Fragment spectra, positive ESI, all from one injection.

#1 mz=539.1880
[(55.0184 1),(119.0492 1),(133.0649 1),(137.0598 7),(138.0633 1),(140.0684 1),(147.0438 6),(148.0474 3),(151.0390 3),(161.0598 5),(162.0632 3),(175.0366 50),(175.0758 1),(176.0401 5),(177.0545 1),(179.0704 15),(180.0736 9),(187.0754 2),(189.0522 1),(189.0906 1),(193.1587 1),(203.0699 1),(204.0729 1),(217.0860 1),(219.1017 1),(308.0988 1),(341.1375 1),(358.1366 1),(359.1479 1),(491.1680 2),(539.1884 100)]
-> [M+Na]+ of C27H32O10; a weak lead is COc1cc(C(O)C(CO)Oc2ccc(C(O)C(CO)c3ccc(O)c(OC)c3)cc2OC)ccc1O or something close to it. (p = 0.51). It comes off at 129 s.
Possible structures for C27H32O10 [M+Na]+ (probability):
COc1cc(C(O)C(CO)Oc2ccc(C(O)C(CO)c3ccc(O)c(OC)c3)cc2OC)ccc1O: 0.41
not listed: 0.59
Assigned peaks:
m/z 147.0438 C9H7O2+
m/z 151.0390 C8H7O3+
m/z 161.0598 C10H9O2+
m/z 175.0366 C8H8NaO3+
m/z 179.0704 C10H11O3+
m/z 539.1884 precursor

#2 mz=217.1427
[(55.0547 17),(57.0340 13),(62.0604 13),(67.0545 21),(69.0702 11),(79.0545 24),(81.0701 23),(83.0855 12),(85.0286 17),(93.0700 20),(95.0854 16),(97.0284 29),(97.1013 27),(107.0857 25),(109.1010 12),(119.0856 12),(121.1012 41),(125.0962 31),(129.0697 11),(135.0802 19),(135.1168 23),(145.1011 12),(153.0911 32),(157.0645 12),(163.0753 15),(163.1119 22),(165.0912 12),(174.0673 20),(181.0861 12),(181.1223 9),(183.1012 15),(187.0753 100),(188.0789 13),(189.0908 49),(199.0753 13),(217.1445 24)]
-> Best ion formula, uncertain: C11H21O4+. (p = 0.86). It comes off at 130 s.
Possible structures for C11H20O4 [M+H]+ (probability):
Undecanedioic acid, O=C(O)CCCCCCCCCC(=O)O: 0.10
not listed: 0.90
Assigned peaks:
m/z 55.0547 C4H7+
m/z 57.0340 C3H5O+
m/z 67.0545 C5H7+
m/z 69.0702 C5H9+
m/z 79.0545 C6H7+
m/z 81.0701 C6H9+
m/z 83.0855 C6H11+
m/z 85.0286 C4H5O2+
m/z 93.0700 C7H9+
m/z 95.0854 C7H11+
m/z 97.0284 C5H5O2+
m/z 97.1013 C7H13+
m/z 107.0857 C8H11+
m/z 109.1010 C8H13+
m/z 119.0856 C9H11+ loss of C2H10O4
m/z 121.1012 C9H13+ loss of C2H8O4
m/z 125.0962 C8H13O+ loss of C3H8O3
m/z 129.0697 C10H9+ loss of CH12O4
m/z 135.0802 C9H11O+ loss of C2H10O3
m/z 135.1168 C10H15+ loss of CH6O4
m/z 145.1011 C11H13+ loss of H8O4
m/z 153.0911 C9H13O2+ loss of C2H8O2
m/z 163.1119 C11H15O+ loss of 3 H2O
m/z 165.0912 C10H13O2+ loss of CH8O2
m/z 181.1223 C11H17O2+ loss of 2 H2O
m/z 183.1012 C10H15O3+ loss of CH6O
m/z 217.1445 precursor

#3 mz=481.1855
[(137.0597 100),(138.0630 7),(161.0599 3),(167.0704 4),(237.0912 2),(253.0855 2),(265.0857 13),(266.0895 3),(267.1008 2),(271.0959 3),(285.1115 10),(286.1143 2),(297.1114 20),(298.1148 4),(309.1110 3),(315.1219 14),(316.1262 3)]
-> Best ion formula, uncertain: C27H29O8+. (p = 0.86). It comes off at 130 s.
Assigned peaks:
m/z 265.0857 C17H13O3+
m/z 285.1115 C17H17O4+
m/z 297.1114 C18H17O4+
m/z 315.1219 C18H19O5+

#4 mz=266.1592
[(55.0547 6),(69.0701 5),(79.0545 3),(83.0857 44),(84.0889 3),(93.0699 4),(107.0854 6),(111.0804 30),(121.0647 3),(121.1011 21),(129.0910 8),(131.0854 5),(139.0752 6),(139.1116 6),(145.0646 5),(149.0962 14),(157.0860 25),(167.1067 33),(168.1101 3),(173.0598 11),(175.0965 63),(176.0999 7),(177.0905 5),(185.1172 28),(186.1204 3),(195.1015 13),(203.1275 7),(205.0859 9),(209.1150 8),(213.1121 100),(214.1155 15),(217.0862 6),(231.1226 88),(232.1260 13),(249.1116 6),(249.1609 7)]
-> Tentatively the lipid MG 8:1;O2 (C11H20O6, [M+NH4]+). (p = 0.78). It comes off at 133 s.
Assigned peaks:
m/z 55.0547 C4H7+
m/z 69.0701 C5H9+
m/z 83.0857 C6H11+
m/z 93.0699 C7H9+
m/z 107.0854 C8H11+
m/z 111.0804 C7H11O+
m/z 121.1011 C9H13+
m/z 129.0910 C7H13O2+
m/z 131.0854 C10H11+
m/z 139.0752 C8H11O2+
m/z 139.1116 C9H15O+
m/z 145.0646 C10H9O+
m/z 149.0962 C10H13O+
m/z 157.0860 C8H13O3+
m/z 167.1067 C10H15O2+ loss of CH9NO4
m/z 175.0965 C8H15O4+ loss of C3H9NO2
m/z 177.0905 C11H13O2+ loss of H11NO4
m/z 185.1172 C10H17O3+ loss of CH7NO3
m/z 195.1015 C11H15O3+ loss of H9NO3
m/z 203.1275 C10H19O4+ loss of CH5NO2
m/z 213.1121 C11H17O4+ loss of 2 H2O + NH3
m/z 231.1226 C11H19O5+ loss of H2O + NH3

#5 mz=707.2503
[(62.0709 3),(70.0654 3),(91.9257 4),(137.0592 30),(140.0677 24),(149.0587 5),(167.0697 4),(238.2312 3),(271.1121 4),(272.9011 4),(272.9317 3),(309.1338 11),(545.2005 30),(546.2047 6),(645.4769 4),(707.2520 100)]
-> [M+Na]+ of C32H44O16; a weak lead is Clemastanin B, COc1cc(CC2COC(c3ccc(OC4OC(CO)C(O)C(O)C4O)c(OC)c3)C2CO)ccc1OC1OC(CO)C(O)C(O)C1O or something close to it. This scan alone may not settle the call. (p = 0.53). It comes off at 134 s.
Assigned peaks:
m/z 149.0587 C9H9O2+
m/z 167.0697 C9H11O3+
m/z 271.1121 C20H15O+
m/z 309.1338 C16H21O6+
m/z 707.2520 precursor

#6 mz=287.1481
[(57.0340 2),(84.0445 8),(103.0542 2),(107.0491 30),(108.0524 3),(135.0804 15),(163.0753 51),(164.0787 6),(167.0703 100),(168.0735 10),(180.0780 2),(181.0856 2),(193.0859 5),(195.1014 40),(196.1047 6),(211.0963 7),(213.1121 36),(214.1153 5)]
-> Ion C14H23O6+, likely [M+H]+ of C14H22O6; structure open. (p = 0.86). It comes off at 135 s.
Possible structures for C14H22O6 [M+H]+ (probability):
COc1cc(CCCO)cc(OC)c1OC(CO)CO: 0.14
not listed: 0.86
Assigned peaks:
m/z 107.0491 C7H7O+
m/z 135.0804 C9H11O+
m/z 167.0703 C9H11O3+
m/z 193.0859 C11H13O3+ loss of C3H10O3
m/z 195.1014 C11H15O3+ loss of C3H8O3
m/z 211.0963 C11H15O4+ loss of C3H8O2
m/z 213.1121 C11H17O4+ loss of C3H6O2

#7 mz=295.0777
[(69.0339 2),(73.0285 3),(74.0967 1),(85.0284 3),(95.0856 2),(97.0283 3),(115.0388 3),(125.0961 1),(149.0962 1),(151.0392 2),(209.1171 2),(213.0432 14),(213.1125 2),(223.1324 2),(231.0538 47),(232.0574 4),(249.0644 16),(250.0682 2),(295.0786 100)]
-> By mass alone: 115.0388 C5H7O3+, 85.0284 C4H5O2+, 73.0285 C3H5O2+. It comes off at 135 s.

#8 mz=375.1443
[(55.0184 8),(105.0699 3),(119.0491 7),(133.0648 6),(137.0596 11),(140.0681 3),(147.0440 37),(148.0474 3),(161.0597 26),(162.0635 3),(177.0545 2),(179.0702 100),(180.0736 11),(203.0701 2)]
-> Ion C20H23O7+, likely [M+H]+ of C20H22O7; structure open. (p = 0.76). It comes off at 135 s.
Possible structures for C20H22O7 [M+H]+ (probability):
Erythro-Guaiacylglycerol-beta-coniferyl aldehyde ether, COc1cc(C(O)C(CO)Oc2ccc(C=CC=O)cc2OC)ccc1O: 0.21
COc1cc(C(O)C(O)COc2ccc(C=CC=O)cc2OC)ccc1O: 0.12
not listed: 0.67
Assigned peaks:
m/z 55.0184 C3H3O+
m/z 119.0491 C8H7O+
m/z 133.0648 C9H9O+
m/z 147.0440 C9H7O2+
m/z 161.0597 C10H9O2+
m/z 179.0702 C10H11O3+

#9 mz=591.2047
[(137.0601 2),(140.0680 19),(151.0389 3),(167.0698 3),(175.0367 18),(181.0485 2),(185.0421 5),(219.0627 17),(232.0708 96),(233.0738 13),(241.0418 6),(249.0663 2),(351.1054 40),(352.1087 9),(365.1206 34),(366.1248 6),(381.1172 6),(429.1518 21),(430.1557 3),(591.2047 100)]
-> [M+Na]+ of C27H36O13; a weak lead is Citrusin B, COc1cc(C(O)C(CO)Oc2c(OC)cc(C=CCO)cc2OC)ccc1OC1OC(CO)C(O)C(O)C1O or something close to it. Likely class: Lignan glycosides. (p = 0.58). It comes off at 136 s.
Possible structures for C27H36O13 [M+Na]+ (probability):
Citrusin B, COc1cc(C(O)C(CO)Oc2c(OC)cc(C=CCO)cc2OC)ccc1OC1OC(CO)C(O)C(O)C1O: 0.58
not listed: 0.42
Assigned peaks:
m/z 175.0367 C8H8NaO3+
m/z 185.0421 C6H10NaO5+
m/z 219.0627 C10H12NaO4+
m/z 232.0708 C11H13NaO4+•
m/z 351.1054 C15H20NaO8+
m/z 365.1206 C16H22NaO8+
m/z 429.1518 C21H26NaO8+
m/z 591.2047 precursor

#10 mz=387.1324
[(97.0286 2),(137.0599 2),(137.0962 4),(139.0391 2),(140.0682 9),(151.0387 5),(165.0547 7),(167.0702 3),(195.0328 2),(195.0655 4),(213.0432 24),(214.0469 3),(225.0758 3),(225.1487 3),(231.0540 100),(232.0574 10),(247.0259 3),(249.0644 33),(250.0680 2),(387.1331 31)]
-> Candidate ion formulas, none certain: C15H23N4O6S+ (score 0.11, explains 92%). It comes off at 136 s.

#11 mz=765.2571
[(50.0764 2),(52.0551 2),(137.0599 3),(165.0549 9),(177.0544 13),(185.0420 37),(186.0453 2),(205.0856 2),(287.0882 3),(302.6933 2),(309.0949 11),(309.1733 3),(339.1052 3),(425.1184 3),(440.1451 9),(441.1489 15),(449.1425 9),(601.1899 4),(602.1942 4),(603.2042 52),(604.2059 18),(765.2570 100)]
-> Likely Eleutheroside E, COc1cc(C2OCC3C(c4cc(OC)c(OC5OC(CO)C(O)C(O)C5O)c(OC)c4)OCC23)cc(OC)c1OC1OC(CO)C(O)C(O)C1O or a close isomer (C34H46O18, [M+Na]+). Likely class: Lignan glycosides. (p = 0.82). It comes off at 138 s.
Possible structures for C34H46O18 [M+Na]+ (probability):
Eleutheroside E, COc1cc(C2OCC3C(c4cc(OC)c(OC5OC(CO)C(O)C(O)C5O)c(OC)c4)OCC23)cc(OC)c1OC1OC(CO)C(O)C(O)C1O: 0.82
not listed: 0.18
Assigned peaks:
m/z 165.0549 C9H9O3+
m/z 177.0544 C10H9O3+
m/z 185.0420 C6H10NaO5+
m/z 205.0856 C12H13O3+
m/z 287.0882 C14H16NaO5+
m/z 309.0949 C13H18NaO7+
m/z 339.1052 C14H20NaO8+
m/z 425.1184 C21H22NaO8+
m/z 601.1899 C28H34NaO13+
m/z 603.2042 C28H36NaO13+
m/z 765.2570 precursor

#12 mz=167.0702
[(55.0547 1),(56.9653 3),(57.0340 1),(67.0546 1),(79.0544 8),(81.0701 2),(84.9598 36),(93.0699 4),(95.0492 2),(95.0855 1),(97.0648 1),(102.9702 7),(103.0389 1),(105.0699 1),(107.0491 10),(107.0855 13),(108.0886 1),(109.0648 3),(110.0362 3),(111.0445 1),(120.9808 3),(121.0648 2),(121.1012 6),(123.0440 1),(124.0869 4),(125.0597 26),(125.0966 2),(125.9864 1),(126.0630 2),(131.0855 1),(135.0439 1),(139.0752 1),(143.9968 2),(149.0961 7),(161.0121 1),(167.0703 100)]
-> Ion C9H11O3+, likely [M+H]+ of C9H10O3; structure open. (p = 0.81). It comes off at 138 s.
Possible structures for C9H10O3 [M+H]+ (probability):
3-phenyllactic acid, O=C(O)C(O)Cc1ccccc1: 0.06
3-[5-(hydroxymethyl)furan-2-yl]-2-methylprop-2-enal, CC(C=O)=Cc1ccc(CO)o1: 0.04
not listed: 0.90
Assigned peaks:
m/z 79.0544 C6H7+ loss of C3H4O3
m/z 81.0701 C6H9+ loss of C3H2O3
m/z 93.0699 C7H9+ loss of C2H2O3
m/z 95.0492 C6H7O+ loss of C3H4O2
m/z 107.0491 C7H7O+ loss of C2H4O2
m/z 109.0648 C7H9O+ loss of C2H2O2
m/z 111.0445 C6H7O2+ loss of C3H4O
m/z 121.0648 C8H9O+ loss of CH2O2
m/z 125.0597 C7H9O2+ loss of C2H2O
m/z 167.0703 precursor

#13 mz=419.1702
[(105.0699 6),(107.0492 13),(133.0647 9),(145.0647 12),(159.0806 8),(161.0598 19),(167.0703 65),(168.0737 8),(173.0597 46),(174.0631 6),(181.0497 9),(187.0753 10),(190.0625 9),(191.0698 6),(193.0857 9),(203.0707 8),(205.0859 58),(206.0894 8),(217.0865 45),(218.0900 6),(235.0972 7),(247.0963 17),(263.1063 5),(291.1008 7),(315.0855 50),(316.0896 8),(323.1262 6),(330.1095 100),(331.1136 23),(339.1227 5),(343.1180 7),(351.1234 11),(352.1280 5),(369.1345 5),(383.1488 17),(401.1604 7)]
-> Likely syringaresinol, COc1cc(C2OCC3C(c4cc(OC)c(O)c(OC)c4)OCC23)cc(OC)c1O or a close isomer (C22H26O8, [M+H]+). (p = 0.78). It comes off at 138 s.
Possible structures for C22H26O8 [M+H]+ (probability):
syringaresinol, COc1cc(C2OCC3C(c4cc(OC)c(O)c(OC)c4)OCC23)cc(OC)c1O: 0.34
not listed: 0.66
Assigned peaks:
m/z 105.0699 C8H9+
m/z 107.0492 C7H7O+
m/z 133.0647 C9H9O+
m/z 145.0647 C10H9O+
m/z 159.0806 C11H11O+
m/z 161.0598 C10H9O2+
m/z 167.0703 C9H11O3+
m/z 173.0597 C11H9O2+
m/z 181.0497 C9H9O4+
m/z 187.0753 C12H11O2+
m/z 191.0698 C11H11O3+
m/z 193.0857 C11H13O3+
m/z 203.0707 C12H11O3+
m/z 205.0859 C12H13O3+
m/z 217.0865 C13H13O3+
m/z 235.0972 C13H15O4+
m/z 247.0963 C14H15O4+
m/z 291.1008 C19H15O3+
m/z 315.0855 C17H15O6+
m/z 323.1262 C20H19O4+ loss of C2H8O4
m/z 330.1095 C18H18O6+•
m/z 339.1227 C20H19O5+ loss of C2H8O3
m/z 343.1180 C19H19O6+ loss of C3H8O2
m/z 351.1234 C21H19O5+ loss of CH8O3
m/z 369.1345 C21H21O6+ loss of CH6O2
m/z 383.1488 C22H23O6+ loss of 2 H2O
m/z 401.1604 C22H25O7+ loss of H2O

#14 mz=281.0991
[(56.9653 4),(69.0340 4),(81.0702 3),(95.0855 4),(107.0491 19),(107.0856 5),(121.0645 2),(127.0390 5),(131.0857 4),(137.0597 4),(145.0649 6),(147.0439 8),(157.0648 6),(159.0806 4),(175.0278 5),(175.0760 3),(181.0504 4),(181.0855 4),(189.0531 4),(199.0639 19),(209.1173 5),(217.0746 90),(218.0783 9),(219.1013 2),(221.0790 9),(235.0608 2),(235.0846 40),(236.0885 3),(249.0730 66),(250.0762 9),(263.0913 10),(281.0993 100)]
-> Best ion formula, uncertain: C12H18NaO6+. Another ion of the same compound would help confirm this. It comes off at 139 s.

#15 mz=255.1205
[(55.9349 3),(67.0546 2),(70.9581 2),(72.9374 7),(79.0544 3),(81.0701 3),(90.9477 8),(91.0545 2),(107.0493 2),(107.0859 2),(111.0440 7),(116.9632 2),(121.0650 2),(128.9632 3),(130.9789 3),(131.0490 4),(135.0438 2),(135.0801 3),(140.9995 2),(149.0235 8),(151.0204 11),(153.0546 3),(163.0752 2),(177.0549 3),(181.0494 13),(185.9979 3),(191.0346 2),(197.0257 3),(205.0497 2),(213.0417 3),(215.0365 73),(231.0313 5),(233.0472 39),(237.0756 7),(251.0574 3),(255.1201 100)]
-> Likely inorganic or metal-containing ion. This scan alone may not settle the call. (p = 0.76). It comes off at 139 s.

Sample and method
Organism: Mus musculus
MS platform: Q Exactive
Preparation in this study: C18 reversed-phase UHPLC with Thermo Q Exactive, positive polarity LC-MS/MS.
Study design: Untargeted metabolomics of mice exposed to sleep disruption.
Treatment: sleep disruption (group not specified)
Method: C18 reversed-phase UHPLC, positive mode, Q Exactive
Strain: C57BL/6N
Project: ONR MouseStudy
